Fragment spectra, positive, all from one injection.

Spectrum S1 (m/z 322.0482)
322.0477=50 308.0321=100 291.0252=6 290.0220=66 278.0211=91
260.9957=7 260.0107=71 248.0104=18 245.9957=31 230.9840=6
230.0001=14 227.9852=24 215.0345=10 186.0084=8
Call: Tentative formulas, best first: C13H12N3O5S+ (97% of fragment height). The first would be C13H11N3O5S as [M+H]+. If C13H12N3O5S+: assigned ions: 308.0321 C12H10N3O5S+, 290.0220 C12H8N3O4S+, 278.0211 C11H8N3O4S+, 260.0107 C11H6N3O3S+, 248.0104 C10H6N3O3S+, 215.0345 C12H7O4+. Neutral losses: CH4O to 290.0220. It comes off at 385 s.

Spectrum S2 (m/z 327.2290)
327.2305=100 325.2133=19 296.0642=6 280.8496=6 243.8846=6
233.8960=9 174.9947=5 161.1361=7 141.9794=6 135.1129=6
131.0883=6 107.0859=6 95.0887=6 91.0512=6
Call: Composition C20H32NaO2+; not identified further. Another ion of the same compound would help confirm this. It comes off at 401 s.

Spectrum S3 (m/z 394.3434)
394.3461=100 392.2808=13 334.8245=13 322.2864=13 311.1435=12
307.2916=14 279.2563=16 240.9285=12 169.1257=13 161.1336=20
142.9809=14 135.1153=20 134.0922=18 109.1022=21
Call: Best ion formula, uncertain: C28H44N+. This scan alone may not settle the call. It comes off at 416 s.

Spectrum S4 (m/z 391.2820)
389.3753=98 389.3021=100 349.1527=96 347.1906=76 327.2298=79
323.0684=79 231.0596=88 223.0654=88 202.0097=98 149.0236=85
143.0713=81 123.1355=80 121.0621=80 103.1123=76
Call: Best ion formula, uncertain: C24H39O4+. This scan alone may not settle the call. Some main peaks are unassigned, so the spectrum may be mixed. It comes off at 416 s.

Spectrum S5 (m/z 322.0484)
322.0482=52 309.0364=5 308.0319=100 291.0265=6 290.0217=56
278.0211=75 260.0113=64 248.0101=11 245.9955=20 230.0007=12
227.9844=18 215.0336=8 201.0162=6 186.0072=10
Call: Tentative formulas, best first: C15H13ClNO5+ (97% of fragment height). Neutral losses: CH4O to 290.0217. It comes off at 417 s.

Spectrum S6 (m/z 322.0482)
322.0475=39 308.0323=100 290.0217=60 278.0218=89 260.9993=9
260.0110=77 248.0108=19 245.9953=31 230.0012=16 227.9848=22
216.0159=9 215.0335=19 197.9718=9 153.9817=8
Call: Tentative formulas, best first: C13H12N3O5S+ (97% of fragment height). Neutral losses: CH4O to 290.0217. It comes off at 449 s.

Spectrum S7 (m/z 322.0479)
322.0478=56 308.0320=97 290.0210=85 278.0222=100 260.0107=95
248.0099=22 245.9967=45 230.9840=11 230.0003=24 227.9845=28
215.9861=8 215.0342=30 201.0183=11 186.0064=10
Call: Tentative formulas, best first: C13H12N3O5S+ (92% of fragment height); C15H13ClNO5+ (92% of fragment height). Neutral losses: CH4O to 290.0210, C3H9NO2 to 230.9840. It comes off at 480 s.

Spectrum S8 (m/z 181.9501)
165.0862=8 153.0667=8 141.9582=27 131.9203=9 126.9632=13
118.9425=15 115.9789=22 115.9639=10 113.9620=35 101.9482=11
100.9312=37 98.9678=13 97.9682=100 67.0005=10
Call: Likely inorganic or metal-containing ion. This scan alone may not settle the call. It comes off at 480 s.

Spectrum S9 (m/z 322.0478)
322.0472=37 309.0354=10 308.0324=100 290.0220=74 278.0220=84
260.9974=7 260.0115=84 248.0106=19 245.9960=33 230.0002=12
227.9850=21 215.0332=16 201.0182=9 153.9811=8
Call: Tentative formulas, best first: C13H12N3O5S+ (96% of fragment height). Neutral losses: CH4O to 290.0220. It comes off at 544 s.

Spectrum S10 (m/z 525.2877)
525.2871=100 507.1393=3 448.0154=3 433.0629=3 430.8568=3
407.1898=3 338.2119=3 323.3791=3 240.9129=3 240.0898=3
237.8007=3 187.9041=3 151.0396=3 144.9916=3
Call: Best ion formula, uncertain: C22H46NaO12+. Another ion of the same compound would help confirm this. It comes off at 567 s.

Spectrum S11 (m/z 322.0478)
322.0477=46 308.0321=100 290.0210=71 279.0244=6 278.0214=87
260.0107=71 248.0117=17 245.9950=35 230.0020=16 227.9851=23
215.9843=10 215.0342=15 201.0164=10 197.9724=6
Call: Tentative formulas, best first: C13H12N3O5S+ (94% of fragment height). Neutral losses: CH4O to 290.0210. It comes off at 578 s.

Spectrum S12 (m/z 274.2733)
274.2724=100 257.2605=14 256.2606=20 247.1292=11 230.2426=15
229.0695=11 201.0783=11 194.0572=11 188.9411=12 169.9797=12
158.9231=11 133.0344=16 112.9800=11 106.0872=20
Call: Best ion formula, uncertain: C16H36NO2+. Some main peaks are unassigned, so the spectrum may be mixed. It comes off at 598 s.

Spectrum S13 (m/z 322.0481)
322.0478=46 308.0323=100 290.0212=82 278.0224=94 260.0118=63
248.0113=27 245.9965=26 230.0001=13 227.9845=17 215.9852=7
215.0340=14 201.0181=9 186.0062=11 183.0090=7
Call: Tentative formulas, best first: C13H12N3O5S+ (97% of fragment height). The first would be C13H11N3O5S as [M+H]+. If C13H12N3O5S+: peaks explained: 308.0323 C12H10N3O5S+, 290.0212 C12H8N3O4S+, 278.0224 C11H8N3O4S+, 260.0118 C11H6N3O3S+, 248.0113 C10H6N3O3S+, 215.0340 C12H7O4+. Neutral losses: CH4O to 290.0212. It comes off at 608 s.

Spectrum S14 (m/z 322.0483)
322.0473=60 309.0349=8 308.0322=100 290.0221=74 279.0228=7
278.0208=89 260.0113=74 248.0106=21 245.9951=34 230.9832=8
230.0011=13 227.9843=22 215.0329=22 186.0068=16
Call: Tentative formulas, best first: C13H12N3O5S+ (91% of fragment height). The first would be C13H11N3O5S as [M+H]+. If C13H12N3O5S+: peaks explained: 308.0322 C12H10N3O5S+, 290.0221 C12H8N3O4S+, 278.0208 C11H8N3O4S+, 260.0113 C11H6N3O3S+, 248.0106 C10H6N3O3S+, 215.0329 C12H7O4+. Neutral losses: CH4O to 290.0221. It comes off at 640 s.

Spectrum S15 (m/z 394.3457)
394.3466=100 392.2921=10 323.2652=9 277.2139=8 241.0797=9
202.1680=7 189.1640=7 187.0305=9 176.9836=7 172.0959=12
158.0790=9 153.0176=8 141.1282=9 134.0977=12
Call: Best ion formula, uncertain: C28H44N+. This scan alone may not settle the call. It comes off at 650 s.

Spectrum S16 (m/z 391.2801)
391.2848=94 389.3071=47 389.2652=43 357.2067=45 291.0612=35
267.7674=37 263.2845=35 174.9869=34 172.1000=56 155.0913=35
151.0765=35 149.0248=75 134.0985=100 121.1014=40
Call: Best ion formula, uncertain: C24H39O4+. This scan alone may not settle the call. Some main peaks are unassigned, so the spectrum may be mixed. It comes off at 655 s.

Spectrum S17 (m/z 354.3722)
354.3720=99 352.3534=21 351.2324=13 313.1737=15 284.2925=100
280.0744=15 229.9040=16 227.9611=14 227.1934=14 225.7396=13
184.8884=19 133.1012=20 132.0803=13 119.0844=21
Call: Composition C23H48NO+; not identified further. This scan alone may not settle the call. Some main peaks are unassigned, so the spectrum may be mixed. It comes off at 666 s.

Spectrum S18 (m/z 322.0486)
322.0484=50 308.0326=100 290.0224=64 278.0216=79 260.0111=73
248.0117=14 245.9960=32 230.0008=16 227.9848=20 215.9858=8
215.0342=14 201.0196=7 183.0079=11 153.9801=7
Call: Tentative formulas, best first: C13H12N3O5S+ (97% of fragment height). The first would be C13H11N3O5S as [M+H]+. If C13H12N3O5S+: peaks explained: 308.0326 C12H10N3O5S+, 290.0224 C12H8N3O4S+, 278.0216 C11H8N3O4S+, 260.0111 C11H6N3O3S+, 248.0117 C10H6N3O3S+, 215.0342 C12H7O4+, 153.9801 C2H4NO5S+. Neutral losses: CH4O to 290.0224. It comes off at 672 s.

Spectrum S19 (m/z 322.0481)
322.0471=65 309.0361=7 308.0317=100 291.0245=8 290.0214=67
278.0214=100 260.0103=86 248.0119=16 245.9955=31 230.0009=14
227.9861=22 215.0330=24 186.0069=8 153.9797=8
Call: Tentative formulas, best first: C13H12N3O5S+ (94% of fragment height). The first would be C13H11N3O5S as [M+H]+. If C13H12N3O5S+: fragment formulas: 308.0317 C12H10N3O5S+, 290.0214 C12H8N3O4S+, 278.0214 C11H8N3O4S+, 260.0103 C11H6N3O3S+, 248.0119 C10H6N3O3S+, 215.0330 C12H7O4+, 153.9797 C2H4NO5S+. Neutral losses: CH4O to 290.0214. It comes off at 704 s.

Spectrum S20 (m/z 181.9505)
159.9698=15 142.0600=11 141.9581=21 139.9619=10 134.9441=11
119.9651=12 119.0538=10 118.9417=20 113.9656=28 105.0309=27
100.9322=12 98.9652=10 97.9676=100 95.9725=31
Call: Likely inorganic or metal-containing ion. This scan alone may not settle the call. It comes off at 713 s.

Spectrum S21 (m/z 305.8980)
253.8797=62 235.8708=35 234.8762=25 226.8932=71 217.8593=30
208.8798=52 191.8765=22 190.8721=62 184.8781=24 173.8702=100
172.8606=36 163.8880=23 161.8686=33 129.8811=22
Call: Unknown. It comes off at 718 s.

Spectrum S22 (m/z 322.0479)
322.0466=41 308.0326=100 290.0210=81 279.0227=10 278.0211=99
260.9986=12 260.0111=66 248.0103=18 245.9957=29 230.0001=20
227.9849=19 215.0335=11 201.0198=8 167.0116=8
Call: Tentative formulas, best first: C13H12N3O5S+ (97% of fragment height). Neutral losses: CH4O to 290.0210. It comes off at 736 s.

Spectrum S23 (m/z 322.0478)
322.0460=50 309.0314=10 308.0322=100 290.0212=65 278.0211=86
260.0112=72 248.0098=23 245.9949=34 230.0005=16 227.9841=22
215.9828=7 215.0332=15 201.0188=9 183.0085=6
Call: Tentative formulas, best first: C13H12N3O5S+ (94% of fragment height). Neutral losses: CH4O to 290.0212. It comes off at 770 s.

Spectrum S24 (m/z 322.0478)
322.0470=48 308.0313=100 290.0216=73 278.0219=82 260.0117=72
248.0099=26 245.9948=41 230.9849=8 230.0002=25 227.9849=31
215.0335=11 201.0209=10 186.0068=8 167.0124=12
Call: Tentative formulas, best first: C13H12N3O5S+ (94% of fragment height). Neutral losses: CH4O to 290.0216. It comes off at 800 s.

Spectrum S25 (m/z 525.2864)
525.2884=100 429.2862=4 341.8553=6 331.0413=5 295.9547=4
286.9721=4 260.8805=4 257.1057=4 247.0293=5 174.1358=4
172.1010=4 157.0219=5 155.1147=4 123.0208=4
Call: Best ion formula, uncertain: C22H46NaO12+. Another ion of the same compound would help confirm this. It comes off at 807 s.

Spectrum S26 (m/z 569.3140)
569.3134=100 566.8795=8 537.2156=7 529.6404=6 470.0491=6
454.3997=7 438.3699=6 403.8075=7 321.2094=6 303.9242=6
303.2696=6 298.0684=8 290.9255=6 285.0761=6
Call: Best ion formula, uncertain: C24H50NaO13+. Another ion of the same compound would help confirm this. It comes off at 809 s.

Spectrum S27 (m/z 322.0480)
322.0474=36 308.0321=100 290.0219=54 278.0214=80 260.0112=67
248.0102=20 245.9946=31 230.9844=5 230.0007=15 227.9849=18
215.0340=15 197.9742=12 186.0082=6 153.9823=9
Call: Tentative formulas, best first: C13H12N3O5S+ (95% of fragment height). Neutral losses: CH4O to 290.0219. It comes off at 833 s.

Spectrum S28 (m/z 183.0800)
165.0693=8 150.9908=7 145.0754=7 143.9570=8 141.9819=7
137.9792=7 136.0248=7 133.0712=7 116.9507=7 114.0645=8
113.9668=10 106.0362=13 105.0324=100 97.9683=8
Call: [M+H]+ of C13H10O; best candidate, uncertain: Benzophenone, O=C(c1ccccc1)c1ccccc1. It comes off at 855 s.
Fragment ions: 105.0324 = C7H5O+ loss of C6H6; 165.0693 = C13H9+ loss of H2O
Structure candidates for C13H10O [M+H]+, most likely first: Benzophenone, O=C(c1ccccc1)c1ccccc1, p=0.58; Atractylodin, CC=CC#CC#CC=Cc1ccco1, p=0.10; Fluorenol, OC1c2ccccc2-c2ccccc21, p=0.04; not listed, p=0.28

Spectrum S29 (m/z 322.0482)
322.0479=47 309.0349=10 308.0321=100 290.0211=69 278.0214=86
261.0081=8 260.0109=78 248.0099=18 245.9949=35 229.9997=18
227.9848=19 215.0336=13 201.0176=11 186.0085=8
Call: Tentative formulas, best first: C14H13NO6P+ (93% of fragment height); C15H13ClNO5+ (93% of fragment height). Neutral losses: CH4O to 290.0211. It comes off at 865 s.

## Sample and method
Acquired on: maXis
Sample: run type: blank
Title: Cave Bacteria Metabolic Profiling
